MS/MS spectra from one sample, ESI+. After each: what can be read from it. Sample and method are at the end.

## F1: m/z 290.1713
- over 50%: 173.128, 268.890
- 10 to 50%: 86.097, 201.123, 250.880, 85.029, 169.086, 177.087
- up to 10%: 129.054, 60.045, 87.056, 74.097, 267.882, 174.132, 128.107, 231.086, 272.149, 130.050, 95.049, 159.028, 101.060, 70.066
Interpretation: C12H24N3O5+; most likely C12H23N3O5 as [M+H]+. No structure assigned. (p = 0.89). It comes off at 35 s.

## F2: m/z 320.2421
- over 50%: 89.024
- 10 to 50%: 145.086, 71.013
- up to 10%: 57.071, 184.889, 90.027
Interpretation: Tentatively dibutyl 2-butoxybutanedioate, CCCCOC(=O)CC(OCCCC)C(=O)OCCCC (C16H30O5, [M+NH4]+). (p = 0.55). It comes off at 369 s.
Structure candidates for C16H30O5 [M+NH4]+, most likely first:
  dibutyl 2-butoxybutanedioate, CCCCOC(=O)CC(OCCCC)C(=O)OCCCC 0.55
  bis(2-methylpropyl) 2-(2-methylpropoxy)butanedioate, CC(C)COC(=O)CC(OCC(C)C)C(=O)OCC(C)C 0.15
  bis(2-methylpropyl) 2-butoxybutanedioate, CCCCOC(CC(=O)OCC(C)C)C(=O)OCC(C)C 0.04
  none of these 0.26

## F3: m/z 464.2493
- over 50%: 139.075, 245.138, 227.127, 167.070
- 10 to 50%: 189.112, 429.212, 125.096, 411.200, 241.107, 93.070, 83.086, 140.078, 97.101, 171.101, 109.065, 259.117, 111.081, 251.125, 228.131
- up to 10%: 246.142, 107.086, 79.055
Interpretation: Best ion formula, uncertain: C21H38NO10+. It comes off at 215 s.

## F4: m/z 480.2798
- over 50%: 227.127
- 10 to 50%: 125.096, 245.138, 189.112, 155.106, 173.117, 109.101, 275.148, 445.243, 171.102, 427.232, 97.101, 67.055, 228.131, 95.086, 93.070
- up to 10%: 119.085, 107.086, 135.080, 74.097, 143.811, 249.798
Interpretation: Losses from the precursor: H2O + NH3 to 445.243. Best ion formula, uncertain: C22H42NO10+. It comes off at 231 s.

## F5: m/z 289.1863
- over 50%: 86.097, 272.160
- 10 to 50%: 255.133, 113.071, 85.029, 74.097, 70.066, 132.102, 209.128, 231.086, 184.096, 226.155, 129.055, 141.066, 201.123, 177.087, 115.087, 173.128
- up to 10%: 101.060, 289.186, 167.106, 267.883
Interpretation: Losses from the precursor: NH3 to 272.160. Best ion formula, uncertain: C12H25N4O4+. (p = 0.83). It comes off at 38 s.

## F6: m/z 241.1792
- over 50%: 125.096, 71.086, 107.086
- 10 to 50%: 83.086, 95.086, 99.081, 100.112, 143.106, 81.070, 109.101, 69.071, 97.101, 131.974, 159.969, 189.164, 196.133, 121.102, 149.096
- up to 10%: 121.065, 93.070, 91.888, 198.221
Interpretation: C14H25O3+; most likely C14H24O3 as [M+H]+. No structure assigned. (p = 0.85). It comes off at 253 s.

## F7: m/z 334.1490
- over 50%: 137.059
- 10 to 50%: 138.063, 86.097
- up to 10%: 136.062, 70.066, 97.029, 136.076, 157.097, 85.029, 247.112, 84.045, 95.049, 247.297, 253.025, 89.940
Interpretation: Tentatively vanilloloside, COc1cc(CO)ccc1OC1OC(CO)C(O)C(O)C1O or a related isomer (C14H20O8, [M+NH4]+). Likely class: Organooxygen compounds. (p = 0.61). It comes off at 34 s.
Structure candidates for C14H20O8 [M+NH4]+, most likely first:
  vanilloloside, COc1cc(CO)ccc1OC1OC(CO)C(O)C(O)C1O 0.61
  none of these 0.39

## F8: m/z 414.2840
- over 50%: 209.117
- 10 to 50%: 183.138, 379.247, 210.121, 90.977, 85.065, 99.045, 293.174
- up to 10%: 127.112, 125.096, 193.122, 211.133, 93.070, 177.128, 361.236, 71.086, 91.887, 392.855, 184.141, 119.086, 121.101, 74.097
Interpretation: Losses from the precursor: H2O + NH3 to 379.247. Best ion formula, uncertain: C22H40NO6+. (p = 0.59). It comes off at 259 s.

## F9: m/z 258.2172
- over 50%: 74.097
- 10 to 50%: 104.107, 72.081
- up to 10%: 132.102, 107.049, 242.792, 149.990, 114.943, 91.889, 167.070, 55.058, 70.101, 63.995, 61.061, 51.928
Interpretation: Fragments with one fitting formula: 132.102 C6H14NO2+, 104.107 C5H14NO+. Possible markers: 104.107 (choline). No formula scored well. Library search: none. It comes off at 46 s.

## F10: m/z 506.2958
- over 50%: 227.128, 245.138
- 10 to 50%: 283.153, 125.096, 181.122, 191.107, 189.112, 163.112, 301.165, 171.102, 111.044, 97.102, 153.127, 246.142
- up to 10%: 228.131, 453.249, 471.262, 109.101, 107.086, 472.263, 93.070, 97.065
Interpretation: Best ion formula, uncertain: C24H44NO10+. (p = 0.88). It comes off at 244 s.

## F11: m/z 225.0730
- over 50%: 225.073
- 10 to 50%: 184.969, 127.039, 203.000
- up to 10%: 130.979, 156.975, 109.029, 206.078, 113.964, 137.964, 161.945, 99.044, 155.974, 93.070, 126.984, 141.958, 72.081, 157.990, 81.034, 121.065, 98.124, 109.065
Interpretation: Ion formula C9H14NaO5+; adduct and structure open. This ion alone may not settle the call. It comes off at 45 s.

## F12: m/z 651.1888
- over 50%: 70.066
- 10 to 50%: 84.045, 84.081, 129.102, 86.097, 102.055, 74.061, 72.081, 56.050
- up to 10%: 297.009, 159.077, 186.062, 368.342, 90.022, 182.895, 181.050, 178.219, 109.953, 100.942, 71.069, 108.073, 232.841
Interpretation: Fragments with one fitting formula: 159.077 C6H11N2O3+, 129.102 C6H13N2O+, 102.055 C4H8NO2+, 86.097 C5H12N+, 84.081 C5H10N+. Possible markers: 86.097 (leucine or isoleucine immonium), 84.081 (lysine or pipecolate immonium). No formula scored well. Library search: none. It comes off at 162 s.

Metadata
Organism or sample type: Homo sapiens
Instrument: Q Exactive
Study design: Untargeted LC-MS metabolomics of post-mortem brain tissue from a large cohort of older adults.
This injection: material: brain tissue
Dataset: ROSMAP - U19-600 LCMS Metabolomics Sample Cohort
Keywords: brain
